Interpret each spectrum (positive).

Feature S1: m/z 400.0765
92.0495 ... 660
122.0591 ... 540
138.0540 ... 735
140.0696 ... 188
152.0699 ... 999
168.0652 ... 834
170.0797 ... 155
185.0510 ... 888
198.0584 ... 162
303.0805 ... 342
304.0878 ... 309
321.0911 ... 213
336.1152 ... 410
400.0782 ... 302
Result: Likely COc1ccnc(CS(=O)(=O)c2nc3ccc(OC(F)F)cc3[nH]2)c1OC (C16H15F2N3O5S, [M+H]+). Class: Benzimidazoles. Confidence 0.80. tR 249 s.
Peak formulas, by exact mass: m/z 336.1152 C16H16F2N3O3+ (O2S lost) | m/z 400.0782 C16H16F2N3O5S+ (precursor)
Candidates for C16H15F2N3O5S [M+H]+, with the chance of each: COc1ccnc(CS(=O)(=O)c2nc3ccc(OC(F)F)cc3[nH]2)c1OC, p=80% | other, p=20%

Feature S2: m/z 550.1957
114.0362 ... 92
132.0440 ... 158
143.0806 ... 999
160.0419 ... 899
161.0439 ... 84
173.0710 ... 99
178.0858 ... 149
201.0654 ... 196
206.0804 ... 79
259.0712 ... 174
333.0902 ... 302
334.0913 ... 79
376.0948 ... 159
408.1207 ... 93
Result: Tentatively CCN1CCN(C(=O)NC(C(=O)NC(C(=O)OC)C2NC(C(=O)O)C(C)(C)S2)c2ccccc2)C(=O)C1=O or a related isomer (C24H31N5O8S, [M+H]+). Class: Carboxylic acids and derivatives. Confidence 0.64. tR 249 s.
Peak formulas, by exact mass: m/z 114.0362 C5H8NS+ | m/z 132.0440 C8H6NO+ | m/z 143.0806 C6H11N2O2+ | m/z 160.0419 C6H10NO2S+ | m/z 173.0710 C10H9N2O+ | m/z 178.0858 C10H12NO2+ | m/z 206.0804 C11H12NO3+
Candidates for C24H31N5O8S [M+H]+, with the chance of each: CCN1CCN(C(=O)NC(C(=O)NC(C(=O)OC)C2NC(C(=O)O)C(C)(C)S2)c2ccccc2)C(=O)C1=O, p=64% | other, p=36%

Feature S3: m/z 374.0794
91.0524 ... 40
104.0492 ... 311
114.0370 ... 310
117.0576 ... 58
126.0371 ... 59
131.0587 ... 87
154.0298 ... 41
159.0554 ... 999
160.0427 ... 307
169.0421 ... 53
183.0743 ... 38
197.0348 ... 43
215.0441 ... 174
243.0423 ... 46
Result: Formula candidates: C17H16N3O5S+ (97% of fragment height). Top candidate: [M+H]+ of C17H15N3O5S. Under C17H16N3O5S+: fragments: 243.0423 C9H11N2O4S+, 215.0441 C11H7N2O3+, 169.0421 C7H9N2OS+, 160.0427 C6H10NO2S+, 159.0554 C9H7N2O+, 154.0298 C7H8NOS+, 131.0587 C8H7N2+, 126.0371 C6H8NS+, 114.0370 C5H8NS+, 104.0492 C7H6N+. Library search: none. tR 251 s.

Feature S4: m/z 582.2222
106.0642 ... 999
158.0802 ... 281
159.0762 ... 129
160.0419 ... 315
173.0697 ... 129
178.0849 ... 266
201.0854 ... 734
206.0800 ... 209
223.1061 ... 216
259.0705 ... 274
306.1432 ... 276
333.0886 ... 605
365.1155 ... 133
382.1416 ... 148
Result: Ion formula probably C25H36N5O9S+. Confidence 0.69. tR 252 s.
Peak formulas, by exact mass: m/z 106.0642 C7H8N+ | m/z 158.0802 C7H12NO3+ | m/z 159.0762 C6H11N2O3+ | m/z 160.0419 C6H10NO2S+ | m/z 173.0697 C10H9N2O+ | m/z 178.0849 C10H12NO2+ | m/z 201.0854 C8H13N2O4+ | m/z 206.0800 C11H12NO3+ | m/z 223.1061 C11H15N2O3+ | m/z 306.1432 C15H20N3O4+

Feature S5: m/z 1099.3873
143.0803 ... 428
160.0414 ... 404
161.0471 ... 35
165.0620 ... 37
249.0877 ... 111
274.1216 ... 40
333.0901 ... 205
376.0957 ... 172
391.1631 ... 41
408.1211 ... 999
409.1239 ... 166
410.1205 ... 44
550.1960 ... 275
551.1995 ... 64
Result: Ion formula probably C48H63N10O16S2+. Confidence 0.73. tR 255 s.
Peak formulas, by exact mass: m/z 143.0803 C6H11N2O2+ | m/z 160.0414 C6H10NO2S+
Candidates for C24H31N5O8S [2M+H]+, with the chance of each: CCN1CCN(C(=O)NC(C(=O)NC(C(=O)OC)C2NC(C(=O)O)C(C)(C)S2)c2ccccc2)C(=O)C1=O, p=30% | other, p=70%

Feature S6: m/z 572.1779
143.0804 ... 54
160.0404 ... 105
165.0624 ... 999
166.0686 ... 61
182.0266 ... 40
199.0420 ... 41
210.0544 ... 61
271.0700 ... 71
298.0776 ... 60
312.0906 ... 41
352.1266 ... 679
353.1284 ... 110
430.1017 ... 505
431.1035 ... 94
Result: Tentatively CCN1CCN(C(=O)NC(C(=O)NC(C(=O)OC)C2NC(C(=O)O)C(C)(C)S2)c2ccccc2)C(=O)C1=O or a related isomer (C24H31N5O8S, [M+Na]+). Confidence 0.55. tR 255 s.
Peak formulas, by exact mass: m/z 143.0804 C6H11N2O2+ | m/z 165.0624 C6H10N2NaO2+
Candidates for C24H31N5O8S [M+Na]+, with the chance of each: CCN1CCN(C(=O)NC(C(=O)NC(C(=O)OC)C2NC(C(=O)O)C(C)(C)S2)c2ccccc2)C(=O)C1=O, p=55% | other, p=45%

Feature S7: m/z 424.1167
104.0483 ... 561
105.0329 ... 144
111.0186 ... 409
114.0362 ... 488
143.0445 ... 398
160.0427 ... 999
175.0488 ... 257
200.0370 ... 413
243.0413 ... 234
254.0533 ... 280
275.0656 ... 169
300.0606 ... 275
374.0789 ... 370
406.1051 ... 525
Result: Ion C18H22N3O7S+, likely [M+H]+ of C18H21N3O7S; structure open. Confidence 0.89. tR 256 s.
Peak formulas, by exact mass: m/z 104.0483 C7H6N+ | m/z 105.0329 C7H5O+ | m/z 111.0186 C4H3N2O2+ | m/z 114.0362 C5H8NS+ | m/z 143.0445 C5H7N2O3+ | m/z 160.0427 C6H10NO2S+ | m/z 175.0488 C9H7N2O2+ | m/z 200.0370 C8H10NO3S+ | m/z 254.0533 C13H8N3O3+ (C5H14O4S lost) | m/z 374.0789 C17H16N3O5S+ (CH6O2 lost) | m/z 406.1051 C18H20N3O6S+ (H2O lost)

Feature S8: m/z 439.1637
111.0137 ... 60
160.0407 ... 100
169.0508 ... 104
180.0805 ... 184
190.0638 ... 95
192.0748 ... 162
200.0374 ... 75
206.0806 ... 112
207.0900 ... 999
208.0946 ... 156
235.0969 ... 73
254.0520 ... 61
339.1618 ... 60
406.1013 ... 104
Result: Tentatively CC(O)CCc1nc(Cl)c(CO)n1Cc1ccc(-c2ccccc2-c2nn[nH]n2)cc1 or a related isomer (C22H23ClN6O2, [M+H]+). Class: Azoles. Confidence 0.50. tR 263 s.
Peak formulas, by exact mass: m/z 180.0805 C13H10N+ | m/z 190.0638 C14H8N+ | m/z 192.0748 C9H10N3O2+ | m/z 207.0900 C14H11N2+
Candidates for C22H23ClN6O2 [M+H]+, with the chance of each: CC(O)CCc1nc(Cl)c(CO)n1Cc1ccc(-c2ccccc2-c2nn[nH]n2)cc1, p=34% | CCCCc1nc(Cl)c(C(O)O)n1Cc1ccc(-c2ccccc2-c2nn[nH]n2)cc1, p=29% | CCCC(O)c1nc(Cl)c(CO)n1Cc1ccc(-c2ccccc2-c2nn[nH]n2)cc1, p=10% | other, p=27%

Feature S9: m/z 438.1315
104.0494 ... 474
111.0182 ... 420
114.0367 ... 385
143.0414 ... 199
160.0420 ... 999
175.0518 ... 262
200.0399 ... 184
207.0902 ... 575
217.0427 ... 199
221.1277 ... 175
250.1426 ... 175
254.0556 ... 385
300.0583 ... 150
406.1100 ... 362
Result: Ion C19H24N3O7S+, likely [M+H]+ of C19H23N3O7S; structure open. A better scan would help confirm this. Confidence 0.80. tR 265 s.
Peak formulas, by exact mass: m/z 104.0494 C7H6N+ | m/z 111.0182 C4H3N2O2+ | m/z 114.0367 C5H8NS+ | m/z 160.0420 C6H10NO2S+ | m/z 207.0902 C14H11N2+ | m/z 221.1277 C12H17N2O2+ | m/z 250.1426 C14H20NO3+ (C5H4N2O4S lost) | m/z 300.0583 C14H10N3O5+ (C5H14O2S lost)

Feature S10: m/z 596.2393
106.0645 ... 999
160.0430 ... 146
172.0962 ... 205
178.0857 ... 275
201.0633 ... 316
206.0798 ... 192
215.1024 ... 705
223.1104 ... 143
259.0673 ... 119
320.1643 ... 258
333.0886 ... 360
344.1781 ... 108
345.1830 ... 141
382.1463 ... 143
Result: By mass alone: 106.0645 C7H8N+. No confident formula. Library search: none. tR 265 s.

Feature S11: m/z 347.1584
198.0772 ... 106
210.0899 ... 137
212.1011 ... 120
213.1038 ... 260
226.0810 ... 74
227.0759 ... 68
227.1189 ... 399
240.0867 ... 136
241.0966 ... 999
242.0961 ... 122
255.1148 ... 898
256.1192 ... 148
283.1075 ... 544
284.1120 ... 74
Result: Ion C18H23N2O5+, likely [M+H]+ of C18H22N2O5; structure open. tR 265 s.

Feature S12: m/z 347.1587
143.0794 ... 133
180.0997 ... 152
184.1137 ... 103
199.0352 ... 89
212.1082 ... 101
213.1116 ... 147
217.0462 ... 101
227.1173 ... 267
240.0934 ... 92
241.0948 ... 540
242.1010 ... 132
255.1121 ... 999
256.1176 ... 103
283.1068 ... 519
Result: Ion formula probably C18H23N2O5+. Confidence 0.59. tR 267 s.
Peak formulas, by exact mass: m/z 143.0794 C6H11N2O2+ | m/z 180.0997 C10H14NO2+ (C8H9NO3 lost) | m/z 199.0352 C7H7N2O5+ (C11H16 lost) | m/z 213.1116 C11H17O4+ (C7H6N2O lost) | m/z 227.1173 C14H15N2O+ (C4H8O4 lost) | m/z 241.0948 C14H13N2O2+ (C4H10O3 lost) | m/z 255.1121 C15H15N2O2+ (C3H8O3 lost) | m/z 283.1068 C16H15N2O3+ (C2H8O2 lost)
Candidates for C18H22N2O5 [M+H]+, with the chance of each: CCOC(=O)C1C(c2ccc(OC)cc2)c2c([nH][nH]c2=O)CC1(C)O, p=21% | CCOC(=O)C1C(c2ccc(OC)cc2)C2C(=O)NN=C2CC1(C)O, p=12% | CCOC(=O)C1C(c2cccc(OC)c2)c2c([nH][nH]c2=O)CC1(C)O, p=9% | CCOC(=O)C1C(c2ccccc2OC)c2c([nH][nH]c2=O)CC1(C)O, p=7% | other, p=51%

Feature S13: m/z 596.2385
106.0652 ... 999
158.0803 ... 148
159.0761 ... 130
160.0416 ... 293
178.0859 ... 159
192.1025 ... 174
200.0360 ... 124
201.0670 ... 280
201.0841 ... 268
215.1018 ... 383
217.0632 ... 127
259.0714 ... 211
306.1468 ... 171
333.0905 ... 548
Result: By mass alone: 106.0652 C7H8N+. No confident formula. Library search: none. tR 268 s.

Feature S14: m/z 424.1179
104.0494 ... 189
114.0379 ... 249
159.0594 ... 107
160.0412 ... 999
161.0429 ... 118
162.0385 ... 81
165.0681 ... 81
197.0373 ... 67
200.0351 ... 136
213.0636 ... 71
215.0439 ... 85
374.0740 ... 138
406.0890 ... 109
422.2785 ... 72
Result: Ion C18H22N3O7S+, likely [M+H]+ of C18H21N3O7S; structure open. A better scan would help confirm this. Confidence 0.81. tR 269 s.
Peak formulas, by exact mass: m/z 104.0494 C7H6N+ | m/z 160.0412 C6H10NO2S+ | m/z 162.0385 C5H8NO5+ | m/z 200.0351 C8H10NO3S+ | m/z 213.0636 C12H9N2O2+ | m/z 215.0439 C11H7N2O3+

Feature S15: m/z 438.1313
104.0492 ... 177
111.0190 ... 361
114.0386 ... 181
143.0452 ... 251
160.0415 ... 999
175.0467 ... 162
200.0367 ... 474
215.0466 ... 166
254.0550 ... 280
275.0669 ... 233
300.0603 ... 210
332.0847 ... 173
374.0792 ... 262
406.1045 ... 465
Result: Ion C19H24N3O7S+, likely [M+H]+ of C19H23N3O7S; structure open. Confidence 0.87. tR 273 s.
Peak formulas, by exact mass: m/z 104.0492 C7H6N+ | m/z 111.0190 C4H3N2O2+ | m/z 143.0452 C5H7N2O3+ | m/z 160.0415 C6H10NO2S+ | m/z 200.0367 C8H10NO3S+ | m/z 254.0550 C13H8N3O3+ (C6H16O4S lost) | m/z 300.0603 C14H10N3O5+ (C5H14O2S lost) | m/z 332.0847 C15H14N3O6+ (C4H10OS lost) | m/z 374.0792 C17H16N3O5S+ (C2H8O2 lost) | m/z 406.1045 C18H20N3O6S+ (CH4O lost)

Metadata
Species: Homo sapiens
MS platform: maXis
This injection: material: plasma
Dataset: S aureus infection biomarkers
